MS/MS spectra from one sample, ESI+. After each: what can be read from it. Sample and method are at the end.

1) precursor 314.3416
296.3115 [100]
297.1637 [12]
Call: Tentative composition C20H44NO+. Some main peaks are unassigned, so the spectrum may be mixed. Retention 47.8 min.

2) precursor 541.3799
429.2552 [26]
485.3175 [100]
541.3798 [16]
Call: Tentative composition C34H54O3P+. Estimated probability 0.52. Retention 48.9 min.
Assigned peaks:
  541.3798 C34H54O3P+ precursor
  485.3175 C30H46O3P+ (C4H8 lost)
  429.2552 C26H38O3P+ (C8H16 lost)

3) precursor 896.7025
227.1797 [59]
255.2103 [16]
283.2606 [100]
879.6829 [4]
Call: Tentative composition C48H98NO13+. A better scan would help confirm this. Retention 50.4 min.

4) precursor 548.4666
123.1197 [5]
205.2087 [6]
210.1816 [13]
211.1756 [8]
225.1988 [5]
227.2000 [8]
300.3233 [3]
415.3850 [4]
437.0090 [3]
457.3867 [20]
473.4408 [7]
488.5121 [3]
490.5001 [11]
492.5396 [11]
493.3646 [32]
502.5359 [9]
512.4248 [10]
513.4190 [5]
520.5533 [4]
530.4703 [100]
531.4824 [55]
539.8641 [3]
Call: Tentative composition C34H62NO4+. A better scan would help confirm this. Some main peaks are unassigned, so the spectrum may be mixed. Retention 47.1 min.

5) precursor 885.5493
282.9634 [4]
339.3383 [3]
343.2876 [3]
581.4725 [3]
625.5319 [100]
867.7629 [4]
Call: C47H82O13P+; most likely C47H81O13P as [M+H]+. No structure assigned. A better scan would help confirm this. Estimated probability 0.89. Retention 47.1 min.

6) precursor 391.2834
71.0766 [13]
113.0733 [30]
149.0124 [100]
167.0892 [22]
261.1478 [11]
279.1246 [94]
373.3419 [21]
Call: Tentative composition C24H39O4+. A better scan would help confirm this. Some main peaks are unassigned, so the spectrum may be mixed. Retention 49.6 min.

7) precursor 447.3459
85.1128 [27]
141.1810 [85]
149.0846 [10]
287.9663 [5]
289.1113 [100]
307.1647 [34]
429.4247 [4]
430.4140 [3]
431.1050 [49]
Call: Tentative composition C28H47O4+. A better scan would help confirm this. Some main peaks are unassigned, so the spectrum may be mixed. Retention 49.8 min.

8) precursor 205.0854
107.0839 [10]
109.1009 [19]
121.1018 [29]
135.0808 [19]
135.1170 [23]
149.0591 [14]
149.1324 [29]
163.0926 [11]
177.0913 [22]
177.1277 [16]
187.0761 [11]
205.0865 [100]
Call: Tentative composition C12H13O3+. This spectrum alone may not be enough to confirm it. Retention 47.4 min.

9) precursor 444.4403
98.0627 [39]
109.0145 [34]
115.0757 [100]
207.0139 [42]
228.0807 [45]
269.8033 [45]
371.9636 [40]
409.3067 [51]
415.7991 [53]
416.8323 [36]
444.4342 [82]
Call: Tentative composition C27H58NO3+. Retention 49.6 min.

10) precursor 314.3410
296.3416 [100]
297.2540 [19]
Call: Tentative composition C20H44NO+. Retention 49.0 min.

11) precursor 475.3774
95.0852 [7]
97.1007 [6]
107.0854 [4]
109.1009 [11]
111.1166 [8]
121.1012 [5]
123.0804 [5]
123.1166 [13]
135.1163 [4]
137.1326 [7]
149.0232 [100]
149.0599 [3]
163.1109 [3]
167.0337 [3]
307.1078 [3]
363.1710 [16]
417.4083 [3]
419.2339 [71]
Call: C30H51O4+; most likely C30H50O4 as [M+H]+. No structure assigned. Likely class: Benzene and substituted derivatives. Estimated probability 0.90. Retention 49.9 min.
Structure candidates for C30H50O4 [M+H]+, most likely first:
  0.08 Diundecyl phthalate, CCCCCCCCCCCOC(=O)c1ccccc1C(=O)OCCCCCCCCCCC
  0.06 2-docosoxycarbonylbenzoic acid, CCCCCCCCCCCCCCCCCCCCCCOC(=O)c1ccccc1C(=O)O
  0.86 none of these
Assigned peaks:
  149.0232 C8H5O3+
  137.1326 C10H17+
  123.1166 C9H15+
  123.0804 C8H11O+
  121.1012 C9H13+
  111.1166 C8H15+
  109.1009 C8H13+
  97.1007 C7H13+
  95.0852 C7H11+

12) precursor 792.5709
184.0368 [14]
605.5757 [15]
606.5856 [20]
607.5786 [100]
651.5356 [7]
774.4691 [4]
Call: Likely the lipid PS 36:0 (C42H82NO10P, [M+H]+). A better scan would help confirm this. Estimated probability 0.71. Retention 49.5 min.
Assigned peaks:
  184.0368 C4H11NO5P+

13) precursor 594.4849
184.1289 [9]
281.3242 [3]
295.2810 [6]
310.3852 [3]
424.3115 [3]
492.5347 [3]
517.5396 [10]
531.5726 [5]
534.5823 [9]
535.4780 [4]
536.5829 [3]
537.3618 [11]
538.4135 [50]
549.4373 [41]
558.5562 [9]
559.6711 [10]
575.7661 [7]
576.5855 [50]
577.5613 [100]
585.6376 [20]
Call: Ion formula C32H69NO6P+; adduct and structure open. A better scan would help confirm this. Some main peaks are unassigned, so the spectrum may be mixed. Retention 48.3 min.

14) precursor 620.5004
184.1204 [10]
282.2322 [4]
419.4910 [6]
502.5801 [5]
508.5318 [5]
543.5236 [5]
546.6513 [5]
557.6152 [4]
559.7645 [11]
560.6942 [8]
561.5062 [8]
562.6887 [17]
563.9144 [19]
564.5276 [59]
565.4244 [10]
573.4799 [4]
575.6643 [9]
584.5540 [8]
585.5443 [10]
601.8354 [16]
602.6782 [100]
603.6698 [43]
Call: Tentative composition C34H71NO6P+. Some main peaks are unassigned, so the spectrum may be mixed. Retention 48.1 min.

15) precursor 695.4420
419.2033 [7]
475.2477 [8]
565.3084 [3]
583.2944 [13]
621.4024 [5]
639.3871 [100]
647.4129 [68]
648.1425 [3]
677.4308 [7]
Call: No formula scored well. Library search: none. Retention 48.5 min.

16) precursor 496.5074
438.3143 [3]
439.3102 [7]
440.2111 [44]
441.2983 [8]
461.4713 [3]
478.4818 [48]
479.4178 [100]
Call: Tentative composition C32H66NO2+. A better scan would help confirm this. Some main peaks are unassigned, so the spectrum may be mixed. Retention 49.7 min.

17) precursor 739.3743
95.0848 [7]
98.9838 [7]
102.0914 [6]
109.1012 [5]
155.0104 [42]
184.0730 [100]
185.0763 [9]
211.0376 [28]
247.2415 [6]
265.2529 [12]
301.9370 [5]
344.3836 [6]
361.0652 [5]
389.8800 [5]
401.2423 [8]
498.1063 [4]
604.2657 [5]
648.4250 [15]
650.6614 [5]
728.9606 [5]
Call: Fragments with one fitting formula: 102.0914 C5H12NO+, 95.0848 C7H11+. No formula scored well. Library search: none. Retention 49.5 min.

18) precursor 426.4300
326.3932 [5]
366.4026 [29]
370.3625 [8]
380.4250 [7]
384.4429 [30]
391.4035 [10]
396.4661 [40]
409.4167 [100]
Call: Ion formula C27H56NO2+; adduct and structure open. A better scan would help confirm this. Some main peaks are unassigned, so the spectrum may be mixed. Retention 49.4 min.

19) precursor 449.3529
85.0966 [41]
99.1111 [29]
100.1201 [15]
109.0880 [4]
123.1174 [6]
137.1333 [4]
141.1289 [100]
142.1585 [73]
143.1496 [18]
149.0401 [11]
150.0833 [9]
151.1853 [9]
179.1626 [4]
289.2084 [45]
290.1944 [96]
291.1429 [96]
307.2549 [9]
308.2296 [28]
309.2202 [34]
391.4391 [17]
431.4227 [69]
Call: Fragments with one fitting formula: 142.1585 C9H20N+, 123.1174 C9H15+. No formula scored well. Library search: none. Retention 47.0 min.

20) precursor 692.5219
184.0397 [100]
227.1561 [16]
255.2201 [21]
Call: Likely the lipid PC 29:0 (C37H74NO8P, [M+H]+). Estimated probability 0.85. Retention 48.7 min.
Assigned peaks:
  184.0397 C11H6NO2+

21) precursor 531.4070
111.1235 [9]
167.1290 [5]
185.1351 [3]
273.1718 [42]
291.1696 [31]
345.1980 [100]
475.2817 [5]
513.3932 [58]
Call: Tentative composition C30H59O5S+. A better scan would help confirm this. Some main peaks are unassigned, so the spectrum may be mixed. Retention 48.2 min.

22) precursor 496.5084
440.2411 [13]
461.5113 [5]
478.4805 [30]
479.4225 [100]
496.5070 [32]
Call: Ion formula C32H66NO2+; adduct and structure open. A better scan would help confirm this. Some main peaks are unassigned, so the spectrum may be mixed. Retention 48.5 min.

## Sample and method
Organism: Homo sapiens
Acquired on: LTQ Orbitrap Velos
Treatment: icMERS-CoV infection
Time: 24 h
Method: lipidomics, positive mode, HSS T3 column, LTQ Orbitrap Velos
Material: primary human microvascular endothelial cells
Extract: MPLEx chloroform phase (lipids)
Dataset: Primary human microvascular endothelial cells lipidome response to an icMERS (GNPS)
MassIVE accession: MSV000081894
